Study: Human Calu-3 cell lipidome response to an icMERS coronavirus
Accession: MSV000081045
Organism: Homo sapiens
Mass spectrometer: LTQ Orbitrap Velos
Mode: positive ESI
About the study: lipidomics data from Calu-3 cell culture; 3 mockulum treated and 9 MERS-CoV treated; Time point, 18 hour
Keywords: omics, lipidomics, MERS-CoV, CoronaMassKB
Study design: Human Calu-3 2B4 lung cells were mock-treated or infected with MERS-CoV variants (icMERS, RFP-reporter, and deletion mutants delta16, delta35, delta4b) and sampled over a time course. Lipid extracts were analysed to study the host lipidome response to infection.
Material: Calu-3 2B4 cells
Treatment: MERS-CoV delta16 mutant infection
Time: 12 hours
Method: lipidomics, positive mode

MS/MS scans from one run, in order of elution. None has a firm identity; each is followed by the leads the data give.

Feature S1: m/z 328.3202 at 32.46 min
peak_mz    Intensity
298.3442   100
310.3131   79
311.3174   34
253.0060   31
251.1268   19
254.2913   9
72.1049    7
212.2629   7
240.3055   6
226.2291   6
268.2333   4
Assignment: Best ion formula, uncertain: C20H42NO2+.

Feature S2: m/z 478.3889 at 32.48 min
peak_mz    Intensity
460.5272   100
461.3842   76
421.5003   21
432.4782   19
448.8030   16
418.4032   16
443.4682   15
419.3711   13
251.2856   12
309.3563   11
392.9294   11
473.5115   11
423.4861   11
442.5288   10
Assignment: Best ion formula, uncertain: C29H52NO4+. Much of the strong signal is not assigned to this ion.

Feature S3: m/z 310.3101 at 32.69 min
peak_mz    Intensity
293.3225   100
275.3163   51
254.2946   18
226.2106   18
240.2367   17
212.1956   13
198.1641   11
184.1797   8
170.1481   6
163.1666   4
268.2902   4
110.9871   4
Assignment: Best ion formula, uncertain: C20H40NO+. A better scan would help confirm this. Much of the strong signal is not assigned to this ion.

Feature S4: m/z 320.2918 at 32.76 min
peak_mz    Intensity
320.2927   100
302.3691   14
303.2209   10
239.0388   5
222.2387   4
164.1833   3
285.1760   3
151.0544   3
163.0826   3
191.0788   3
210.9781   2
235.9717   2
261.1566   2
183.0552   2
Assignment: Best ion formula, uncertain: C19H39NNaO+. This ion alone may not settle the call.

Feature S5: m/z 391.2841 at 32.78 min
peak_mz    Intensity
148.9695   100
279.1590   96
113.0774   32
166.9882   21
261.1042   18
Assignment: Best ion formula, uncertain: C24H39O4+. This ion alone may not settle the call. Much of the strong signal is not assigned to this ion.

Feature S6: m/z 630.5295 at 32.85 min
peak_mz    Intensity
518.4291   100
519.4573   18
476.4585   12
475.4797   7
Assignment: Reads as inorganic or metal-containing ion. A better scan would help confirm this. Estimated probability 0.78.

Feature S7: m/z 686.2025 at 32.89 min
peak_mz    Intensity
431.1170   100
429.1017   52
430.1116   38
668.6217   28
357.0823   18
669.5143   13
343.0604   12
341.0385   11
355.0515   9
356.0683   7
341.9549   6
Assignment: Reads as siloxane background ion. A better scan would help confirm this. Estimated probability 0.93.

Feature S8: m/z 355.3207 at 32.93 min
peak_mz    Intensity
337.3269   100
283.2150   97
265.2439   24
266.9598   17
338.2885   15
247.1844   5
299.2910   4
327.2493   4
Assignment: The ion is C22H43O3+. A better scan would help confirm this. Much of the strong signal is not assigned to this ion.

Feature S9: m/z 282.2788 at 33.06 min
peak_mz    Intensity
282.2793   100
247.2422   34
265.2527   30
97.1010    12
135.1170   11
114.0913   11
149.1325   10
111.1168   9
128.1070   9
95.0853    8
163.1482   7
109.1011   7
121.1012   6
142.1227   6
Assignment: Tentatively the lipid FA 18:1 amide (C18H35NO, [M+H]+). Estimated probability 0.61.
Assigned peaks: 95.0853: C7H11+ (C11H25NO lost); 97.1010: C7H13+ (C11H23NO lost); 109.1011: C8H13+ (C10H23NO lost); 111.1168: C8H15+ (C10H21NO lost); 114.0913: C6H12NO+ (C12H24 lost); 121.1012: C9H13+ (C9H23NO lost); 128.1070: C7H14NO+ (C11H22 lost); 135.1170: C10H15+ (C8H21NO lost); 142.1227: C8H16NO+ (C10H20 lost); 149.1325: C11H17+ (C7H19NO lost); 247.2422: C18H31+ (H2O + NH3 lost); 265.2527: C18H33O+ (NH3 lost); 282.2793: C18H36NO+ (precursor)

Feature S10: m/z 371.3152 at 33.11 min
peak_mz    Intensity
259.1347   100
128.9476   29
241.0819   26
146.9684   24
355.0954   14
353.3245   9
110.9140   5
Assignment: The ion is C22H43O4+. A better scan would help confirm this. Much of the strong signal is not assigned to this ion.

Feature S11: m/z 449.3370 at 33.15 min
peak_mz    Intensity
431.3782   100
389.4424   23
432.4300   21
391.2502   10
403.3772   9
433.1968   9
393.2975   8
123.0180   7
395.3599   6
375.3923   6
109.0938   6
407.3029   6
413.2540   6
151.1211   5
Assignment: Best ion formula, uncertain: C26H45N2O4+. A better scan would help confirm this. Much of the strong signal is not assigned to this ion.

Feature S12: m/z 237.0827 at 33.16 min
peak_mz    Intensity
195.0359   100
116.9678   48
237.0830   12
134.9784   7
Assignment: Reads as calcium adduct ion (CaC8H21O3S+). Estimated probability 0.93.

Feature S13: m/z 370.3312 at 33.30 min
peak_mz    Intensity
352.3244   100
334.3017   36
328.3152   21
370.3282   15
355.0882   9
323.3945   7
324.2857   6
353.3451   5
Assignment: Best ion formula, uncertain: C22H44NO3+.

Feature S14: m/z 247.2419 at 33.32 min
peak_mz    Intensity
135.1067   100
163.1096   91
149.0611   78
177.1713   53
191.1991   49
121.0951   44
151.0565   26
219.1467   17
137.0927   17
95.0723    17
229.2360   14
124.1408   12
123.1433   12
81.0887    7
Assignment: The ion is C18H31+. A better scan would help confirm this. Much of the strong signal is not assigned to this ion.

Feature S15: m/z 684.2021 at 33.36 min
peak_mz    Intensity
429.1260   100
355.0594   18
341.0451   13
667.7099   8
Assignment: Reads as siloxane background ion. A better scan would help confirm this. Estimated probability 0.93.

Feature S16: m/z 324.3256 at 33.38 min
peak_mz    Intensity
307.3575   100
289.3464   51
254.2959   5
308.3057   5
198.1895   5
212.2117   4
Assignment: The ion is C21H42NO+. A better scan would help confirm this. Much of the strong signal is not assigned to this ion.

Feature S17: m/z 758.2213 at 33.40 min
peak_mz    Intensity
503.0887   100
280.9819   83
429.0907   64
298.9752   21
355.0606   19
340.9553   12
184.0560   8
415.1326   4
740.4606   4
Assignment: Reads as siloxane background ion. A better scan would help confirm this. Estimated probability 0.93.

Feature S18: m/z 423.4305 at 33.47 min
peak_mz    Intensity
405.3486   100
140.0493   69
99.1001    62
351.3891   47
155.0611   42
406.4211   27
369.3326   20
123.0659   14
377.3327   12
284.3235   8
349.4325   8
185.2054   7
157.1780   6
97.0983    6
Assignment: Best ion formula, uncertain: C27H55N2O+. A better scan would help confirm this. Much of the strong signal is not assigned to this ion.

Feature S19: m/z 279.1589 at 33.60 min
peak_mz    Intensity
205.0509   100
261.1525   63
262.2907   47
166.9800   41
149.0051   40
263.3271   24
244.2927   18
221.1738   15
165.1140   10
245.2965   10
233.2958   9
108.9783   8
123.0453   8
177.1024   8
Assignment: The ion is C16H23O4+. A better scan would help confirm this. Much of the strong signal is not assigned to this ion.

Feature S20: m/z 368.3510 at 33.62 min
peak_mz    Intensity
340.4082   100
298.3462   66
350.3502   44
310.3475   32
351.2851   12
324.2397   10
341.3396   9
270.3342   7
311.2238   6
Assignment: Best ion formula, uncertain: C23H46NO2+. A better scan would help confirm this.

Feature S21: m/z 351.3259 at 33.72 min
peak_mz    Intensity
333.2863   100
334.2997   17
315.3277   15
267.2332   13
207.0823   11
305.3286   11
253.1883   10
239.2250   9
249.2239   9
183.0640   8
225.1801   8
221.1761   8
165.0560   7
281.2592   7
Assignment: Best ion formula, uncertain: C23H43O2+. A better scan would help confirm this. Much of the strong signal is not assigned to this ion.

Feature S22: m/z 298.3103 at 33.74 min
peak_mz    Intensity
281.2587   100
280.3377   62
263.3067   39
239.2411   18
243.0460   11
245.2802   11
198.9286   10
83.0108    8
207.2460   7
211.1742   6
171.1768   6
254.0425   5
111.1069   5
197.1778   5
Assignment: Best ion formula, uncertain: C19H40NO+.

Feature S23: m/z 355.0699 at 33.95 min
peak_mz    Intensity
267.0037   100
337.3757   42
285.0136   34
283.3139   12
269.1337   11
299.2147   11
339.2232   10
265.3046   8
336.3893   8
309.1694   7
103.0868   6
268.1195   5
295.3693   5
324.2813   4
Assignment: Reads as siloxane background ion. A better scan would help confirm this. Estimated probability 0.93.

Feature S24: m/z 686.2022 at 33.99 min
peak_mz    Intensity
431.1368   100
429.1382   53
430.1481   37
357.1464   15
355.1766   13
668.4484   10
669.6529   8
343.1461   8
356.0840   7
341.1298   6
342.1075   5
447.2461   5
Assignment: Reads as siloxane background ion. A better scan would help confirm this. Estimated probability 0.93.

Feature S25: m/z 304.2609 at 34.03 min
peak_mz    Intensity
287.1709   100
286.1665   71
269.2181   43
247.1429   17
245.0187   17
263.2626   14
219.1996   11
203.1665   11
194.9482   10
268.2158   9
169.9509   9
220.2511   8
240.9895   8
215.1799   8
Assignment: The ion is C18H35NNaO+. This ion alone may not settle the call.

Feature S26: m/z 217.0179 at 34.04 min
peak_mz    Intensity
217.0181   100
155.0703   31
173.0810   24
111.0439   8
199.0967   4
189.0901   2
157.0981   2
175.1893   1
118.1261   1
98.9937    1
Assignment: Small ions: 111.0439 C6H7O2+.

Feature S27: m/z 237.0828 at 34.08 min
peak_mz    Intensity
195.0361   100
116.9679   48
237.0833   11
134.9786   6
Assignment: Reads as calcium adduct ion (CaC8H21O3S+). Estimated probability 0.93.

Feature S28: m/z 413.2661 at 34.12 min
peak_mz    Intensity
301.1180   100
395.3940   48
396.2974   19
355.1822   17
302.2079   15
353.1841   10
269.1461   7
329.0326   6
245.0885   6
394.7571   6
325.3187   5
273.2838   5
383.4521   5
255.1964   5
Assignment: Best ion formula, uncertain: C24H38NaO4+. A better scan would help confirm this.

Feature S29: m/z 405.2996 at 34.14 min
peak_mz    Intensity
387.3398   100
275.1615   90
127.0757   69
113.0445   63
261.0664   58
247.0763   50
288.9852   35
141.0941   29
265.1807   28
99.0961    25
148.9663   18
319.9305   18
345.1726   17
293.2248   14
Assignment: Best ion formula, uncertain: C25H41O4+. Much of the strong signal is not assigned to this ion.
